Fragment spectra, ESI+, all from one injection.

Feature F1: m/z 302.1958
62.0606 [6] [C2H8NO+] 70.0655 [4] [C4H8N+] 81.0702 [7] [C6H9+] 84.0810 [3] 85.0649 [3]
86.0968 [2] 95.0857 [2] 100.0757 [5] [C5H10NO+] 102.0915 [100] [C5H12NO+] 103.0948 [2]
123.1170 [29] [C9H15+ (loss of C6H13NO5)] 128.1071 [3] 145.0497 [6] [C6H9O4+ (loss of C9H19NO)] 162.0766 [8] [C6H12NO4+ (loss of C9H16O)] 202.1076 [24] [C9H16NO4+ (loss of C6H12O)]
302.1960 [89] [C15H28NO5+ (precursor)]
Tentatively CC1(C)CC(OC(=O)CCC(=O)O)CC(C)(C)N1CCO or a related isomer (C15H27NO5, [M+H]+). (p = 0.51). Eluted at 36 s.
Ranked candidates for C15H27NO5 [M+H]+: CC1(C)CC(O)CC(C)(C)N1CCOC(=O)CCC(=O)O 0.30; CC1(C)CC(OC(=O)CCC(=O)O)CC(C)(C)N1CCO 0.30; not listed 0.40

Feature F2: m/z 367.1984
70.0655 [67] [C4H8N+] 116.0708 [7] [C5H10NO2+] 120.0811 [4] 127.0867 [100] [C6H11N2O+] 155.0817 [80] [C7H11N2O2+]
156.0850 [2] 166.0866 [3] 213.1236 [60] [C10H17N2O3+ (loss of C7H10N2O2)] 214.1276 [2] 224.1390 [3]
252.1342 [19] [C12H18N3O3+ (loss of C5H9NO2)] 367.1982 [9] [C17H27N4O5+ (precursor)]
Tentatively NCC(=O)N1CCCC1C(=O)N1CCCC1C(=O)N1CCCC1C(=O)O or a related isomer (C17H26N4O5, [M+H]+). Likely class: Polypeptides. (p = 0.65). Eluted at 36 s.
Ranked candidates for C17H26N4O5 [M+H]+: NCC(=O)N1CCCC1C(=O)N1CCCC1C(=O)N1CCCC1C(=O)O 0.65; not listed 0.35

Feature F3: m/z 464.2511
70.0655 [52] [C4H8N+] 98.0600 [5] [C5H8NO+] 116.0708 [8] [C5H10NO2+] 126.0550 [13] [C6H8NO2+] 127.0867 [64] [C6H11N2O+]
145.1013 [4] [C11H13+] 155.0816 [100] [C7H11N2O2+] 156.0854 [2] 167.1182 [4] 195.1130 [14] [C10H15N2O2+]
213.1237 [54] [C10H17N2O3+] 224.1402 [4] [C11H18N3O2+] 252.1343 [29] [C12H18N3O3+] 283.1546 [5] 310.1757 [71] [C15H24N3O4+ (loss of C7H10N2O2)]
311.1796 [4] 349.1868 [10] [C17H25N4O4+ (loss of C5H9NO2)] 464.2517 [9] [C22H34N5O6+ (precursor)]
Likely NCC(=O)N1CCCC1C(=O)N1CCCC1C(=O)N1CCCC1C(=O)N1CCCC1C(=O)O or a close isomer (C22H33N5O6, [M+H]+). Likely class: Polypeptides. (p = 0.75). Eluted at 38 s.
Ranked candidates for C22H33N5O6 [M+H]+: NCC(=O)N1CCCC1C(=O)N1CCCC1C(=O)N1CCCC1C(=O)N1CCCC1C(=O)O 0.75; not listed 0.25

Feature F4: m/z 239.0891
81.0702 [2] 89.0599 [99] [C4H9O2+ (loss of C6H7NaO3)] 95.0493 [2] 95.0856 [2] 107.0704 [3]
109.0649 [2] 133.0860 [41] 139.0753 [2] 151.0970 [3] 151.1121 [2]
177.1122 [4] 181.0477 [3] 189.0436 [2] 195.1228 [3] 221.0792 [6] [C10H14NaO4+ (loss of H2O)]
221.1291 [2] 239.0892 [100] [C10H16NaO5+ (precursor)]
Likely formula C10H16O5 ([M+Na]+, ion C10H16NaO5+). A better scan would help confirm this. (p = 0.87). Eluted at 38 s.

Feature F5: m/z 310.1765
70.0655 [76] [C4H8N+] 98.0602 [17] [C5H8NO+] 116.0707 [19] [C5H10NO2+ (loss of C10H14N2O2)] 126.0551 [26] [C6H8NO2+ (loss of C9H16N2O2)] 127.0866 [3]
131.0705 [2] 136.0759 [3] 165.0551 [2] 167.1181 [5] [C9H15N2O+ (loss of C6H9NO3)] 182.0814 [3]
195.1129 [15] [C10H15N2O2+ (loss of C5H9NO2)] 213.1236 [100] [C10H17N2O3+ (loss of C5H7NO)] 214.1269 [5] 310.1758 [41] [C15H24N3O4+ (precursor)]
Likely Pro-Pro-Pro, O=C(O)C1CCCN1C(=O)C1CCCN1C(=O)C1CCCN1 or a close isomer (C15H23N3O4, [M+H]+). Likely class: Polypeptides. (p = 0.79). Eluted at 38 s.
Ranked candidates for C15H23N3O4 [M+H]+: Pro-Pro-Pro, O=C(O)C1CCCN1C(=O)C1CCCN1C(=O)C1CCCN1 0.79; not listed 0.21

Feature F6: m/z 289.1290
60.0562 [9] 70.0655 [5] [C4H8N+] 86.0967 [10] [C5H12N+] 95.0492 [2] 113.0710 [5] [C5H9N2O+ (loss of C9H8N2O2)]
115.0866 [2] 123.0443 [2] 132.1019 [3] 201.0430 [4] 209.1288 [3]
212.0710 [14] [C13H10NO2+ (loss of CH7N3O)] 212.1281 [2] 219.0548 [2] 226.1559 [2] 230.0814 [61] [C13H12NO3+ (loss of CH5N3)]
231.0846 [2] 255.1340 [3] 271.1192 [5] [C14H15N4O2+ (loss of H2O)] 272.1605 [8] 289.1293 [100] [C14H17N4O3+ (precursor)]
Ion formula probably C14H17N4O3+. (p = 0.51). Eluted at 38 s.

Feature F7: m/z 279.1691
57.0704 [4] 70.0655 [25] [C4H8N+] 72.0812 [33] [C4H10N+] 84.0446 [3] 85.0286 [3]
86.0964 [4] 91.0543 [4] 95.0493 [4] [C6H7O+ (loss of C9H16N2O2)] 99.0440 [3] 104.0531 [4]
114.0546 [4] [C5H8NO2+ (loss of C10H15NO)] 116.0707 [100] [C5H10NO2+ (loss of C10H13NO)] 119.0494 [4] 123.0442 [15] [C7H7O2+ (loss of C8H16N2O)] 133.0320 [4]
136.0758 [93] [C8H10NO+ (loss of C7H13NO2)] 137.0793 [3] 147.0441 [4] [C9H7O2+ (loss of C6H16N2O)] 147.0804 [3] 149.0236 [25] [C8H5O3+ (loss of C7H18N2)]
150.0588 [7] 161.0601 [6] [C10H9O2+ (loss of C5H14N2O)] 165.0916 [3] 167.0710 [5] [C9H11O3+ (loss of C6H12N2)] 175.0756 [3]
191.0707 [9] [C11H11O3+ (loss of C4H12N2)] 195.1011 [4] 207.1016 [4] [C12H15O3+ (loss of C3H8N2)] 208.0969 [29] [C11H14NO3+ (loss of C4H9N)] 215.0228 [4]
215.0582 [4] 225.1125 [4] 243.1226 [4] 262.1089 [4] 262.1436 [36] [C15H20NO3+ (loss of NH3)]
279.1701 [27] [C15H23N2O3+ (precursor)]
Ion formula probably C15H23N2O3+. (p = 0.78). Eluted at 39 s.

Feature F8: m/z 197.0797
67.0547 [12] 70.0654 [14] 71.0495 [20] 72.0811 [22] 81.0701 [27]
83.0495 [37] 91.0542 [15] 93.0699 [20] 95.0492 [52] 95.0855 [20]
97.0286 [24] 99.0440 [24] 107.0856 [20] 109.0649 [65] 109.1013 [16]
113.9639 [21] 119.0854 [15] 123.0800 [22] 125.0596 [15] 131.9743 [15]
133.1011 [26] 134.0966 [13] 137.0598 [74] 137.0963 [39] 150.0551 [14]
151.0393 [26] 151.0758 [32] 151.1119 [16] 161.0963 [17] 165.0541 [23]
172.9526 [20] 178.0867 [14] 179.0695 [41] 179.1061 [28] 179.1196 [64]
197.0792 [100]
Precursor loses H2O to 179.0695, CH4O to 165.0541, C2H4O2 to 137.0598. Fragments with one fitting formula: 137.0963 C9H13O+, 134.0966 C9H12N+, 119.0854 C9H11+, 109.1013 C8H13+, 107.0856 C8H11+, 97.0286 C5H5O2+, 95.0855 C7H11+, 93.0699 C7H9+, 91.0542 C7H7+, 83.0495 C5H7O+, 81.0701 C6H9+, 71.0495 C4H7O+, 67.0547 C5H7+. Commonly read as 91.0542 (benzyl or tropylium), though other structures fit. Eluted at 41 s.

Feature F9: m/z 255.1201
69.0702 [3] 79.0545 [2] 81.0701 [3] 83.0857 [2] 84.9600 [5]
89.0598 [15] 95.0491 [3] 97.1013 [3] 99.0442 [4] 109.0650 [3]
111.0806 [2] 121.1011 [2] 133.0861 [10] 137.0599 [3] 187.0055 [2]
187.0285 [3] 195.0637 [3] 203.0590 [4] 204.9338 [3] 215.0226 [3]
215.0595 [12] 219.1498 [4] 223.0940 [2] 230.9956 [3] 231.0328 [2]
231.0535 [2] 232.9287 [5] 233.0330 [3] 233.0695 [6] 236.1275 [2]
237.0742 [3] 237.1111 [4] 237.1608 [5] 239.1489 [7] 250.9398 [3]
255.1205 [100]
Likely formula C11H20O5 ([M+Na]+, ion C11H20NaO5+). Eluted at 41 s.

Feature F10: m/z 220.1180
56.9653 [6] 60.0449 [27] [C2H6NO+ (loss of C7H12O4)] 70.0654 [8] [C4H8N+ (loss of C5H10O5)] 79.0545 [5] [C6H7+ (loss of C3H11NO5)] 81.0702 [6] [C6H9+ (loss of C3H9NO5)]
85.0286 [9] [C4H5O2+ (loss of C5H13NO3)] 86.0966 [19] [C5H12N+ (loss of C4H6O5)] 90.0552 [7] [C3H8NO2+ (loss of C6H10O3)] 95.0493 [5] [C6H7O+ (loss of C3H11NO4)] 95.0856 [5] [C7H11+ (loss of C2H7NO5)]
97.0648 [7] [C6H9O+ (loss of C3H9NO4)] 101.0233 [6] [C4H5O3+ (loss of C5H13NO2)] 107.0489 [6] [C7H7O+ (loss of C2H11NO4)] 109.0649 [9] [C7H9O+ (loss of C2H9NO4)] 111.0805 [5] [C7H11O+ (loss of C2H7NO4)]
121.0649 [20] [C8H9O+ (loss of CH9NO4)] 123.0806 [7] 125.0598 [26] [C7H9O2+ (loss of C2H9NO3)] 127.0757 [5] [C7H11O2+ (loss of C2H7NO3)] 132.1020 [26] [C6H14NO2+ (loss of C3H4O3)]
139.0754 [28] [C8H11O2+ (loss of CH7NO3)] 141.0547 [9] [C7H9O3+ (loss of C2H9NO2)] 141.0908 [4] [C8H13O2+ (loss of CH5NO3)] 143.0705 [26] [C7H11O3+ (loss of C2H7NO2)] 144.1021 [6] [C7H14NO2+ (loss of C2H4O3)]
149.0601 [24] [C9H9O2+ (loss of H9NO3)] 155.1066 [7] 157.0864 [5] [C8H13O3+ (loss of CH5NO2)] 167.0704 [37] [C9H11O3+ (loss of 2 H2O + NH3)] 167.1071 [7]
172.9523 [5] 173.1288 [13] 185.0810 [100] [C9H13O4+ (loss of H2O + NH3)] 186.0859 [5] 191.0588 [10]
203.0915 [24] [C9H15O5+ (loss of NH3)]
The ion is C9H18NO5+. A better scan would help confirm this. (p = 0.97). Eluted at 42 s.

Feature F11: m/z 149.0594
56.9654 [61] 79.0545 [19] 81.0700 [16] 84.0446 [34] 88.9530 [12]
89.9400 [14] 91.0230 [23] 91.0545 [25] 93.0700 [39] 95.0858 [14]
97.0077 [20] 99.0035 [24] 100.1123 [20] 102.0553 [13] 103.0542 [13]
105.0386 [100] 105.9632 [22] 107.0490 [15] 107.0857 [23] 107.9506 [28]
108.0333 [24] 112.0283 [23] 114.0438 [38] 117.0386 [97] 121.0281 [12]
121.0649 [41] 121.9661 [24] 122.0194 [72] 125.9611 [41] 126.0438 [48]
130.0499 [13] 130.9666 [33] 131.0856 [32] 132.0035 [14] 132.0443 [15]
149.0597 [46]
Ion formula probably C9H9O2+. Much of the strong signal is not assigned to this ion. Eluted at 43 s.

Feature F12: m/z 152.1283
55.0184 [2] 56.9653 [4] 59.0497 [7] [C3H7O+ (loss of C3H11NO2)] 67.0547 [3] 73.0651 [100] [C4H9O+ (loss of C2H9NO2)]
74.0685 [2] 79.0545 [5] 81.0337 [4] 81.0701 [5] [C6H9+ (loss of H9NO3)] 83.0494 [4] [C5H7O+ (loss of CH11NO2)]
89.0599 [34] [C4H9O2+ (loss of C2H9NO)] 91.0544 [3] 93.0334 [2] 93.0700 [7] 95.0493 [13]
95.0856 [2] 97.0649 [4] 105.0699 [2] 107.0493 [3] 107.0856 [6]
108.0808 [5] 109.0649 [7] 111.0442 [19] 111.0805 [15] 111.9685 [6]
117.0385 [3] 117.0911 [7] [C6H13O2+ (loss of H2O + NH3)] 118.0464 [5] 123.0806 [4] 125.0599 [18]
125.0958 [3] 129.0204 [2] 129.9792 [2] 131.0361 [2] 135.0805 [4]
135.1016 [28] [C6H15O3+ (loss of NH3)]
Tentatively 2-(2-Ethoxyethoxy)ethanol, CCOCCOCCO (C6H14O3, [M+NH4]+). Likely class: Organooxygen compounds. (p = 0.64). Eluted at 43 s.
Ranked candidates for C6H14O3 [M+NH4]+: 2-(2-Ethoxyethoxy)ethanol, CCOCCOCCO 0.64; not listed 0.36

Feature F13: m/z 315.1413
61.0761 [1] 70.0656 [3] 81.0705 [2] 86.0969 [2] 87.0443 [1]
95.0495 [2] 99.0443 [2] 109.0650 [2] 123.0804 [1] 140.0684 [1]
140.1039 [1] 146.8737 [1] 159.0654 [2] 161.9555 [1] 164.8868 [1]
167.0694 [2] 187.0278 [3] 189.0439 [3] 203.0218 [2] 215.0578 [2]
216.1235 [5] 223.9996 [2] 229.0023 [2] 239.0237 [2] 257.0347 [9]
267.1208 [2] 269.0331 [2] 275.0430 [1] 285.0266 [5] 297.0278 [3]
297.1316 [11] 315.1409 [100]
Precursor loses H2O to 297.1316. Fragments with one fitting formula: 109.0650 C7H9O+, 99.0443 C5H7O2+, 95.0495 C6H7O+, 87.0443 C4H7O2+, 86.0969 C5H12N+, 81.0705 C6H9+, 70.0656 C4H8N+, 61.0761 C2H9N2+. Commonly read as 86.0969 (leucine or isoleucine immonium), 70.0656 (proline immonium), though other structures fit. Eluted at 44 s.

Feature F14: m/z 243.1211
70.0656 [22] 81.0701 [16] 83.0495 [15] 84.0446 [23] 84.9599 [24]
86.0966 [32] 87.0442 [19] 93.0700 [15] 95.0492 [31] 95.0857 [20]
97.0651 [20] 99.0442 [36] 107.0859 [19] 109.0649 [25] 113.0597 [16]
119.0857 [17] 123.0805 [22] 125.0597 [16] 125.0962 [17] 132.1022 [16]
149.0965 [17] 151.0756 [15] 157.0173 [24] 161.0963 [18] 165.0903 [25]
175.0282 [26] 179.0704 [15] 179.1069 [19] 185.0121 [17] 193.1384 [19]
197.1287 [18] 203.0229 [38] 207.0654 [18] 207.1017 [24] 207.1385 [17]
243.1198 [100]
Fragments with one fitting formula: 149.0965 C10H13O+, 132.1022 C6H14NO2+, 119.0857 C9H11+, 107.0859 C8H11+, 99.0442 C5H7O2+, 97.0651 C6H9O+, 95.0857 C7H11+, 93.0700 C7H9+, 87.0442 C4H7O2+, 86.0966 C5H12N+, 84.0446 C4H6NO+, 83.0495 C5H7O+, 81.0701 C6H9+, 70.0656 C4H8N+. Commonly read as 86.0966 (leucine or isoleucine immonium), 84.0446 (glutamate or glutamine fragment), 70.0656 (proline immonium), though other structures fit. Eluted at 44 s.

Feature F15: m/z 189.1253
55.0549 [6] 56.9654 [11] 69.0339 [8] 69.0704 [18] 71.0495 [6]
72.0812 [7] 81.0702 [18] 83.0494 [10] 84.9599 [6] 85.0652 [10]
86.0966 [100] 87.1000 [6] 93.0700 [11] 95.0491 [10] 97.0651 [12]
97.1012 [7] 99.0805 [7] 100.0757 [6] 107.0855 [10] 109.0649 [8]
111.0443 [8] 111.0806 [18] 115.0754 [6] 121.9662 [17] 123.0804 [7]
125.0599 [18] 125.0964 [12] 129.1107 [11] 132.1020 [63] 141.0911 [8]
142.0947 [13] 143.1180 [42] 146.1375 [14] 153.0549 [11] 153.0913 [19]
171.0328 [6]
Fragments with one fitting formula: 107.0855 C8H11+, 97.1012 C7H13+, 97.0651 C6H9O+, 93.0700 C7H9+, 86.0966 C5H12N+, 85.0652 C5H9O+, 83.0494 C5H7O+, 81.0702 C6H9+, 72.0812 C4H10N+, 71.0495 C4H7O+, 69.0704 C5H9+, 69.0339 C4H5O+, 55.0549 C4H7+. Commonly read as 86.0966 (leucine or isoleucine immonium), though other structures fit. Eluted at 45 s.

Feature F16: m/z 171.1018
55.0184 [8] [C3H3O+ (loss of C6H12O2)] 55.0548 [14] [C4H7+ (loss of C5H8O3)] 56.9654 [9] 57.0341 [7] [C3H5O+ (loss of C6H10O2)] 69.0703 [9] [C5H9+ (loss of C4H6O3)]
71.0495 [9] [C4H7O+ (loss of C5H8O2)] 72.0448 [29] 79.0545 [10] [C6H7+ (loss of C3H8O3)] 81.0702 [18] [C6H9+ (loss of C3H6O3)] 83.0493 [16] [C5H7O+ (loss of C4H8O2)]
83.0858 [16] [C6H11+ (loss of C3H4O3)] 88.9528 [13] 89.0711 [49] 93.0701 [19] [C7H9+ (loss of C2H6O3)] 95.0492 [20] [C6H7O+ (loss of C3H8O2)]
97.0649 [27] [C6H9O+ (loss of C3H6O2)] 97.1012 [8] [C7H13+ (loss of C2H2O3)] 107.0856 [21] [C8H11+ (loss of CH2O2 + H2O)] 107.9504 [8] 109.0650 [20] [C7H9O+ (loss of C2H6O2)]
111.0442 [76] [C6H7O2+ (loss of C3H8O)] 111.0806 [68] [C7H11O+ (loss of C2H4O2)] 113.0598 [8] [C6H9O2+ (loss of C3H6O)] 125.0599 [33] [C7H9O2+ (loss of C2H6O)] 125.0961 [16]
125.9613 [11] 128.0457 [9] 130.9666 [23] 135.0806 [10] [C9H11O+ (loss of 2 H2O)] 139.0391 [100]
148.9772 [57] 153.0550 [14] 153.0913 [59] [C9H13O2+ (loss of H2O)] 155.0342 [11] 157.0140 [8]
171.1015 [8] [C9H15O3+ (precursor)]
Likely formula C9H14O3 ([M+H]+, ion C9H15O3+). (p = 0.94). Eluted at 45 s.

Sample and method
Source: Homo sapiens
Instrument: Q Exactive
Preparation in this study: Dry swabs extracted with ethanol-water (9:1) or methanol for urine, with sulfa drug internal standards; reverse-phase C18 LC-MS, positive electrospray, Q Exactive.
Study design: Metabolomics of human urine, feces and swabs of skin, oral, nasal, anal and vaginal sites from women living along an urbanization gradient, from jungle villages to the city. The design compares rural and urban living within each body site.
Method: C18 positive ESI, Q Exactive
Extract: ethanol-water (9:1)
Material: oral cavity
Clinical group: healthy
Data set: Amerindians UrbanizationGradient
MassIVE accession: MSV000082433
